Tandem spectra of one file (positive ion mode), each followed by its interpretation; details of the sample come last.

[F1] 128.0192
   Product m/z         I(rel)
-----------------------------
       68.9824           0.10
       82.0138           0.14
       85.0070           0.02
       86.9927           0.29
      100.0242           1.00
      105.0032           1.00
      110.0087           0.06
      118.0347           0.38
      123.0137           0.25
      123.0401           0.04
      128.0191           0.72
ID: Likely magnesium adduct ion: MgC3H6NO3+. RT = 0.2 min

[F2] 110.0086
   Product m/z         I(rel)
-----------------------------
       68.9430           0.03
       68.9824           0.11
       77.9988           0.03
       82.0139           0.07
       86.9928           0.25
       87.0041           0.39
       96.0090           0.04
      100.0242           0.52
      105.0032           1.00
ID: Likely magnesium adduct ion: MgC3H4NO2+. RT = 0.3 min

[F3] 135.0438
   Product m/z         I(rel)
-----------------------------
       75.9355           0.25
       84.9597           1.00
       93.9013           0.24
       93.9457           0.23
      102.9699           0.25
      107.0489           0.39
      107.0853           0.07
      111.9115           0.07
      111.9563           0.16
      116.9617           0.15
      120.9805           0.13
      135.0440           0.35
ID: Tentative composition C8H7O2+. Much of the strong signal is not assigned to this ion. RT = 0.3 min

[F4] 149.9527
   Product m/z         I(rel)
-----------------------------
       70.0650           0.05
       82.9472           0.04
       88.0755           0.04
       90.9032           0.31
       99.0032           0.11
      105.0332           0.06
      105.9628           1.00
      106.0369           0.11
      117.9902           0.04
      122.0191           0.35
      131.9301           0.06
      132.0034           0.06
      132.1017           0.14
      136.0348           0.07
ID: Reads as inorganic or metal-containing ion. A better scan would help confirm this. RT = 0.3 min

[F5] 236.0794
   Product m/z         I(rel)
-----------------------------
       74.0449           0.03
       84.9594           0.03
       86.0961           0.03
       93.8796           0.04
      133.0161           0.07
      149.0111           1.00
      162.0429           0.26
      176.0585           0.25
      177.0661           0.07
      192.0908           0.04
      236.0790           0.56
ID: Tentative composition C9H15KN3O2+. Another ion of the same compound would help confirm this. RT = 0.3 min.
Annotated peaks: m/z 133.0161 C5H6KN2+; m/z 149.0111 C5H6KN2O+ (C4H9NO lost); m/z 162.0429 C6H9KN3+ (C3H6O2 lost); m/z 176.0585 C7H11KN3+ (C2H4O2 lost); m/z 236.0790 precursor

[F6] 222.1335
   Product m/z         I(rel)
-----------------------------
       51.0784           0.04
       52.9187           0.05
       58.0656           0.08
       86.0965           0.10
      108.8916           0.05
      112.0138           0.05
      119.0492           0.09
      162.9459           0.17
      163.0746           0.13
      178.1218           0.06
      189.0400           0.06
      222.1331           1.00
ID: Tentative composition C9H20NO5+. Another ion of the same compound would help confirm this. RT = 0.3 min

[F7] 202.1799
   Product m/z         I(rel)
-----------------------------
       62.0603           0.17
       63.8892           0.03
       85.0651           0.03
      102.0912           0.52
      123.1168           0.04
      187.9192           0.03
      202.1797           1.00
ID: [M+H]+ of C11H23NO2, probably 4-Hydroxy-1-(2-hydroxyethyl)-2,2,6,6-tetramethylpiperidine, CC1(C)CC(O)CC(C)(C)N1CCO. RT = 0.3 min.
Annotated peaks: m/z 62.0603 C2H8NO+; m/z 85.0651 C5H9O+; m/z 102.0912 C5H12NO+; m/z 123.1168 C9H15+ (C2H9NO2 lost); m/z 202.1797 precursor
Ranked candidates for C11H23NO2 [M+H]+: 4-Hydroxy-1-(2-hydroxyethyl)-2,2,6,6-tetramethylpiperidine, CC1(C)CC(O)CC(C)(C)N1CCO, p=0.78; 1-(2-hydroxyethyl)-2,2,5,6-tetramethylpiperidin-4-ol, CC1C(O)CC(C)(C)N(CCO)C1C, p=0.04; 1-(2-hydroxyethyl)-2,2,5,5-tetramethylpiperidin-4-ol, CC1(C)CN(CCO)C(C)(C)CC1O, p=0.04; not listed, p=0.14

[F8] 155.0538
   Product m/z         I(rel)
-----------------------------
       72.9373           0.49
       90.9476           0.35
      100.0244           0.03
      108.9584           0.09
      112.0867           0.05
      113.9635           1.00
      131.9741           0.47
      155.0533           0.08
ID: Reads as inorganic or metal-containing ion. RT = 0.3 min

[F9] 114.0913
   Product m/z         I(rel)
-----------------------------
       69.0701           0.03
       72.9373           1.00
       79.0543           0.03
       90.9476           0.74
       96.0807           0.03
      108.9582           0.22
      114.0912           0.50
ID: Tentative composition C6H12NO+. Much of the strong signal is not assigned to this ion. RT = 1.0 min

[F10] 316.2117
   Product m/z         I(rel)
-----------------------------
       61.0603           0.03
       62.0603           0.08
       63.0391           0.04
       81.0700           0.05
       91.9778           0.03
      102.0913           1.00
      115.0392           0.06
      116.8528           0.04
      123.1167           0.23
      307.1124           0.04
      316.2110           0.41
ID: Likely formula C16H29NO5 ([M+H]+, ion C16H30NO5+). RT = 2.1 min.
Annotated peaks: m/z 62.0603 C2H8NO+; m/z 81.0700 C6H9+; m/z 102.0913 C5H12NO+; m/z 115.0392 C5H7O3+; m/z 123.1167 C9H15+; m/z 316.2110 precursor
Ranked candidates for C16H29NO5 [M+H]+: COC(=O)CCC(=O)OCCN1C(C)(C)CC(O)CC1(C)C, p=0.11; CC1(C)CC(OC(=O)CCCC(=O)O)CC(C)(C)N1CCO (in silico), p=0.03; COC(=O)CCC(=O)OC1CC(C)(C)N(CCO)C(C)(C)C1 (in silico), p=0.03; not listed, p=0.83

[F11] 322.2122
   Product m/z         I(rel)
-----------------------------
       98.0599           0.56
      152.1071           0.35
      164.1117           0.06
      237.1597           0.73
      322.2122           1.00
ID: Likely formula C17H27N3O3 ([M+H]+, ion C17H28N3O3+). RT = 2.5 min.
Annotated peaks: m/z 98.0599 C5H8NO+; m/z 152.1071 C9H14NO+; m/z 237.1597 C13H21N2O2+ (C4H7NO lost); m/z 322.2122 precursor

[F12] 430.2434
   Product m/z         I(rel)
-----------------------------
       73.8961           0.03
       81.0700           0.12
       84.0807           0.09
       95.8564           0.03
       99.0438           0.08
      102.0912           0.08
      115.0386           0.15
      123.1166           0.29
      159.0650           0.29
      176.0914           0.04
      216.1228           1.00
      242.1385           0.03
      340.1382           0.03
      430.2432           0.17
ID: [M+H]+ of C21H35NO8, probably COC(=O)CCC(=O)OCCN1C(C)(C)CC(OC(=O)CCC(=O)OC)CC1(C)C. RT = 3.1 min.
Annotated peaks: m/z 81.0700 C6H9+; m/z 84.0807 C5H10N+ tetrahydropyridinium (piperidine type); m/z 99.0438 C5H7O2+; m/z 102.0912 C5H12NO+; m/z 115.0386 C5H7O3+ (*C(=O)CCC(=O)OC); m/z 123.1166 C9H15+; m/z 159.0650 C7H11O4+ (*CCOC(=O)CCC(=O)OC); m/z 176.0914 C7H14NO4+; m/z 216.1228 C10H18NO4+; m/z 430.2432 precursor
Ranked candidates for C21H35NO8 [M+H]+: COC(=O)CCC(=O)OCCN1C(C)(C)CC(OC(=O)CCC(=O)OC)CC1(C)C, p=0.77; not listed, p=0.23

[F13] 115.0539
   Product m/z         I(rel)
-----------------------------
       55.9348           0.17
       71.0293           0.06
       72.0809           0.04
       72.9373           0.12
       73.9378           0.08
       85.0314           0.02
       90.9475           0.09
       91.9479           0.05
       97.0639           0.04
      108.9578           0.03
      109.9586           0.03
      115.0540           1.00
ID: Reads as inorganic or metal-containing ion. A better scan would help confirm this. RT = 4.4 min

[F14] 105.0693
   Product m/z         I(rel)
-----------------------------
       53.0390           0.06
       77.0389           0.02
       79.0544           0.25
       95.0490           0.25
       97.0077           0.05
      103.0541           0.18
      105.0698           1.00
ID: Ion formula C8H9+; adduct and structure open. RT = 4.4 min

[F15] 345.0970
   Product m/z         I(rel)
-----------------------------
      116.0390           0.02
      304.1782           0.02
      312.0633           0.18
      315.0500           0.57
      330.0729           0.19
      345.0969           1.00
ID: [M+H]+ of C18H16O7, probably Nevadensin, COc1ccc(-c2cc(=O)c3c(O)c(OC)c(O)c(OC)c3o2)cc1. RT = 5.1 min.
Annotated peaks: m/z 312.0633 C17H12O6+•; m/z 315.0500 C16H11O7+ (C2H6 lost); m/z 330.0729 C17H14O7+•; m/z 345.0969 precursor
Ranked candidates for C18H16O7 [M+H]+: Nevadensin, COc1ccc(-c2cc(=O)c3c(O)c(OC)c(O)c(OC)c3o2)cc1, p=0.76; not listed, p=0.24

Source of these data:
Source given for the study: environmental samples
Acquired on: Q Exactive
Preparation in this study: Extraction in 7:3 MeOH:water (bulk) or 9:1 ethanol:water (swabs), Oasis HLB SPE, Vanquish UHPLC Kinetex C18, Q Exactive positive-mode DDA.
Run details: method: C18 reversed-phase, positive mode, Q Exactive DDA; material: soil
Dataset: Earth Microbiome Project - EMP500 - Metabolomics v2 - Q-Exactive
